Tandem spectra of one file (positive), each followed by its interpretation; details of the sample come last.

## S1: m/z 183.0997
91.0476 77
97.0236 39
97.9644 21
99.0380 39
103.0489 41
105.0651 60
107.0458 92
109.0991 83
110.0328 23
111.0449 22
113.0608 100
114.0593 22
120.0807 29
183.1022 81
Neutral losses: C2H2O3 to 109.0991. Small ions: 113.0608 C6H9O2+, 110.0328 C4H4N3O+. Eluted at 1.2 min.

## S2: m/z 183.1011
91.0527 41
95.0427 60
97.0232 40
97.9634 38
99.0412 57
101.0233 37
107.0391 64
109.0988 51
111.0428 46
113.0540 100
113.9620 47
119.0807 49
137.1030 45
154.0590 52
Ion formula probably C10H15O3+. This spectrum alone may not be enough to confirm it. Much of the strong signal is not assigned to this ion. Eluted at 0.8 min.

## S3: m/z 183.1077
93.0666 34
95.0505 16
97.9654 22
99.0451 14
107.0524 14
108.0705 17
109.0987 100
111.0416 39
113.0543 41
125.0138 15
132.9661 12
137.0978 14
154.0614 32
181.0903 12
No annotation. Eluted at 0.1 min.

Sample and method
Sample origin: Streptomyces
Instrument: micrOTOF-Q II
This injection: method: C18 reverse phase, ESI positive, micrOTOF-Q II; extract: ethyl acetate; setting: deep sea; insecticidal activity class: C; material: bacterial culture extract; medium: A1 liquid medium
Project: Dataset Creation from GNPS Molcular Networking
Keywords: Marine, Bacteria
